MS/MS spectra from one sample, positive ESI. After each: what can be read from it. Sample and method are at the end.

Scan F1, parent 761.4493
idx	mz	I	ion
1	93.0173	20
2	184.0738	60
3	184.8345	17
4	195.0035	19
5	212.9827	22
6	230.1929	20
7	230.9936	33
8	285.2435	41	C17H33O3+
9	307.2236	21
10	325.2354	201	C17H34NaO4+
11	371.0761	23
12	440.0836	23
13	450.6985	21
14	483.4211	25
15	535.4342	1000	C31H60NaO5+
16	551.2509	77	C23H44NaO11S+
17	761.4455	121	precursor
Interpretation: Likely the lipid SQDG 28:0 (C37H70O12S, [M+Na]+). RT 9.8 min.

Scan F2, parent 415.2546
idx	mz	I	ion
1	87.0445	81	C4H7O2+
2	89.0599	1000	C4H9O2+
3	133.0862	580	C6H13O3+
4	177.1122	121	C8H17O4+
5	193.1970	29
6	199.7795	25
7	208.2040	32
8	415.2572	30	precursor
Interpretation: [M+H]+ of C18H38O10; best candidate, uncertain: Nonaethylene glycol, OCCOCCOCCOCCOCCOCCOCCOCCOCCO. Class: Organooxygen compounds. RT 9.4 min.
Possible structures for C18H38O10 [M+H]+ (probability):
- Nonaethylene glycol, OCCOCCOCCOCCOCCOCCOCCOCCOCCO: 0.66
- other: 0.34

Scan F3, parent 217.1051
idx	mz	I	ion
1	79.0545	11	C6H7+
2	80.9481	39
3	81.0702	18	C6H9+
4	83.0858	36	C6H11+
5	93.0700	21	C7H9+
6	97.1013	115	C7H13+
7	104.1125	9
8	107.0859	53	C8H11+
9	111.0807	9	C7H11O+
10	125.0962	159	C8H13O+ loss of H5NaO4
11	133.1012	10
12	134.8865	15
13	135.0807	41
14	135.1182	11
15	152.9738	15
16	153.0914	23
17	157.1015	16
18	171.1169	21
19	189.1268	12
20	199.1135	13
21	203.1283	80
22	217.1053	1000	precursor
Interpretation: Tentative composition C8H18NaO5+. RT 9.3 min.

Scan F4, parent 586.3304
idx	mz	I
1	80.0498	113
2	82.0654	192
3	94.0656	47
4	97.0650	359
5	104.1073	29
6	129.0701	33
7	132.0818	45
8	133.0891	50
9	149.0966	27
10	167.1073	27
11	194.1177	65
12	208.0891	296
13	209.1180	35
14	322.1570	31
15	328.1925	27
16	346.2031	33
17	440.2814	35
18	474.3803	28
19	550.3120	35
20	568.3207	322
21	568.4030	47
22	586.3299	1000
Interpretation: Mass differences fit H2O to 568.3207. Low-mass fragments fit 167.1073 C10H15O2+, 149.0966 C10H13O+, 129.0701 C10H9+, 104.1073 C5H14NO+, 97.0650 C6H9O+, 94.0656 C6H8N+, 82.0654 C5H8N+, 80.0498 C5H6N+. No formula scored well. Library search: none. RT 10.2 min.

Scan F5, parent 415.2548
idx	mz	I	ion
1	87.0445	55	C4H7O2+
2	89.0600	1000	C4H9O2+
3	133.0863	539	C6H13O3+
4	177.1126	123	C8H17O4+
5	184.0290	27
6	199.8462	26
7	415.2526	35	precursor
Interpretation: [M+H]+ of C18H38O10; best candidate, uncertain: Nonaethylene glycol, OCCOCCOCCOCCOCCOCCOCCOCCOCCO. RT 6.0 min.
Possible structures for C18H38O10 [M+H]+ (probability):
- Nonaethylene glycol, OCCOCCOCCOCCOCCOCCOCCOCCOCCO: 0.67
- other: 0.33

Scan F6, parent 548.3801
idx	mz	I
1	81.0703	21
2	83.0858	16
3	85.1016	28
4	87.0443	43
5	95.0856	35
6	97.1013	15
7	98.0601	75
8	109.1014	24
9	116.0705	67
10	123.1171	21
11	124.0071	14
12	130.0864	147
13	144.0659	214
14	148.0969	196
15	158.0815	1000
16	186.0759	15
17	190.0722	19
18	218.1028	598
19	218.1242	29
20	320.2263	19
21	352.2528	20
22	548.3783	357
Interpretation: Candidate ion formulas, none certain: C28H54NO9+ (score 0.69, explains 87%). If C28H54NO9+: fragments: 218.1028 C9H16NO5+, 158.0815 C7H12NO3+, 148.0969 C6H14NO3+, 144.0659 C6H10NO3+, 130.0864 C6H12NO2+, 116.0705 C5H10NO2+, 98.0601 C5H8NO+, 87.0443 C4H7O2+. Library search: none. RT 10.0 min.

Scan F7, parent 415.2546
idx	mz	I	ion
1	80.9761	22
2	87.0447	30
3	89.0600	1000	C4H9O2+
4	107.0708	27
5	133.0861	528	C6H13O3+
6	177.1124	157	C8H17O4+
7	225.8819	30
8	257.9536	28
9	272.0345	27
Interpretation: [M+H]+ of C18H38O10; best candidate, uncertain: Nonaethylene glycol, OCCOCCOCCOCCOCCOCCOCCOCCOCCO. Class: Organooxygen compounds. RT 4.9 min.
Possible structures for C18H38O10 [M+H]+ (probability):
- Nonaethylene glycol, OCCOCCOCCOCCOCCOCCOCCOCCOCCO: 0.67
- other: 0.33

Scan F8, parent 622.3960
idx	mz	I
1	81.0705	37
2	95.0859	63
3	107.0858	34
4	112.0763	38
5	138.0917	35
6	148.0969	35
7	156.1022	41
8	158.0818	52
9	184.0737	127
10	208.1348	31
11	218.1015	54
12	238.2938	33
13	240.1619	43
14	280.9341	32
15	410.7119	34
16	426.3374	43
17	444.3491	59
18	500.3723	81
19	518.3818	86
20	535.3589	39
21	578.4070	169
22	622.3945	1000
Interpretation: Mass differences fit CO2 to 578.4070. Low-mass fragments fit 158.0818 C7H12NO3+, 156.1022 C8H14NO2+, 148.0969 C6H14NO3+, 138.0917 C8H12NO+, 112.0763 C6H10NO+, 107.0858 C8H11+, 95.0859 C7H11+, 81.0705 C6H9+. Candidate ion formulas, none certain: C34H56NO9+ (score 0.41, explains 74%). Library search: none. RT 9.7 min.

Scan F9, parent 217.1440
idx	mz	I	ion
1	79.0546	89	C6H7+
2	81.0702	74	C6H9+
3	83.0859	186	C6H11+
4	84.9600	125
5	93.0701	87	C7H9+
6	97.1015	719	C7H13+
7	107.0858	313	C8H11+
8	117.0704	38
9	117.9799	35
10	125.0964	1000	C8H13O+ loss of C3H8O3
11	135.0808	209	C9H11O+ loss of C2H10O3
12	143.9971	44
13	152.9390	160
14	153.0914	184	C9H13O2+ loss of C2H8O2
15	157.1015	35
16	157.1227	85	C9H17O2+ loss of C2H4O2
17	161.9698	52
18	162.0077	111
19	170.9502	46
20	171.1022	37
21	171.1173	65
22	203.1283	534	C10H19O4+ loss of CH2
Interpretation: [M+H]+ of C11H20O4; a weak lead is Dimethyl azelate, COC(=O)CCCCCCCC(=O)OC or something close to it. Class: Fatty Acyls. RT 0.7 min.
Possible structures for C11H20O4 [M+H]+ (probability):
- Dimethyl azelate, COC(=O)CCCCCCCC(=O)OC: 0.41
- 10-Methoxy-10-oxodecanoic acid, COC(=O)CCCCCCCCC(=O)O: 0.04
- other: 0.55

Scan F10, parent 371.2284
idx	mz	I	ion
1	87.0441	23
2	89.0600	1000	C4H9O2+
3	112.1126	39
4	129.1389	42
5	133.0862	573	C6H13O3+
6	147.0818	23
7	177.0894	22
8	177.1128	113	C8H17O4+
9	283.1739	34
10	297.3347	82
11	357.3096	28
12	371.2304	58	precursor
Interpretation: [M+H]+ of C16H34O9; best candidate, uncertain: Octaethylene glycol, OCCOCCOCCOCCOCCOCCOCCOCCO. RT 7.6 min.
Possible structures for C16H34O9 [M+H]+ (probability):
- Octaethylene glycol, OCCOCCOCCOCCOCCOCCOCCOCCO: 0.69
- other: 0.31

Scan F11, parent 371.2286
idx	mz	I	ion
1	78.9748	23
2	83.0859	19
3	87.0444	34
4	89.0600	1000	C4H9O2+
5	130.0875	21
6	133.0864	477	C6H13O3+
7	135.9944	26
8	177.1125	136	C8H17O4+
9	201.9774	21
10	210.0166	30
11	301.0605	21
12	371.2281	41	precursor
Interpretation: [M+H]+ of C16H34O9; best candidate, uncertain: Octaethylene glycol, OCCOCCOCCOCCOCCOCCOCCOCCO. RT 5.7 min.
Possible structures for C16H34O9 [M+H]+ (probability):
- Octaethylene glycol, OCCOCCOCCOCCOCCOCCOCCOCCO: 0.69
- other: 0.31

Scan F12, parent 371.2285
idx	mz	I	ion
1	87.0445	47	C4H7O2+
2	89.0600	1000	C4H9O2+
3	107.0709	18
4	111.9398	18
5	112.1126	29
6	133.0863	497	C6H13O3+
7	173.1059	19
8	177.1125	102	C8H17O4+
9	188.7792	21
10	219.0711	24
11	297.3327	38
12	371.2284	46	precursor
Interpretation: [M+H]+ of C16H34O9; best candidate, uncertain: Octaethylene glycol, OCCOCCOCCOCCOCCOCCOCCOCCO. RT 7.0 min.
Possible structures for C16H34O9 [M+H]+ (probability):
- Octaethylene glycol, OCCOCCOCCOCCOCCOCCOCCOCCO: 0.69
- other: 0.31

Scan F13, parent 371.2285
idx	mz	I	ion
1	87.0444	38
2	89.0600	1000	C4H9O2+
3	107.0705	33
4	133.0862	530	C6H13O3+
5	177.1126	130	C8H17O4+
6	183.7795	21
7	311.8443	22
8	345.1776	22
9	371.2270	54	precursor
Interpretation: [M+H]+ of C16H34O9; best candidate, uncertain: Octaethylene glycol, OCCOCCOCCOCCOCCOCCOCCOCCO. RT 2.3 min.
Possible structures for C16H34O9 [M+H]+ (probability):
- Octaethylene glycol, OCCOCCOCCOCCOCCOCCOCCOCCO: 0.70
- other: 0.30

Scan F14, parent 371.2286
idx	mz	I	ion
1	87.0443	56	C4H7O2+
2	89.0600	1000	C4H9O2+
3	94.9821	25
4	107.0704	26
5	110.1371	22
6	112.1124	28
7	129.1390	30
8	133.0862	521	C6H13O3+
9	144.0436	20
10	177.0677	22
11	177.1125	118	C8H17O4+
12	297.3350	118
13	346.2571	30
14	355.0030	25
15	371.2303	46	precursor
Interpretation: [M+H]+ of C16H34O9; best candidate, uncertain: Octaethylene glycol, OCCOCCOCCOCCOCCOCCOCCOCCO. RT 8.7 min.
Possible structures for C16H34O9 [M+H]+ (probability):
- Octaethylene glycol, OCCOCCOCCOCCOCCOCCOCCOCCO: 0.69
- other: 0.31

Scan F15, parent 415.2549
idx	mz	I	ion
1	87.0444	43	C4H7O2+
2	89.0600	1000	C4H9O2+
3	107.0705	34
4	133.0863	591	C6H13O3+
5	177.1128	107	C8H17O4+
Interpretation: [M+H]+ of C18H38O10; best candidate, uncertain: Nonaethylene glycol, OCCOCCOCCOCCOCCOCCOCCOCCOCCO. RT 6.8 min.
Possible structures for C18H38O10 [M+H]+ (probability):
- Nonaethylene glycol, OCCOCCOCCOCCOCCOCCOCCOCCOCCO: 0.67
- other: 0.33

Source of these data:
Mass spectrometer: Q Exactive
Run type: blank
Title: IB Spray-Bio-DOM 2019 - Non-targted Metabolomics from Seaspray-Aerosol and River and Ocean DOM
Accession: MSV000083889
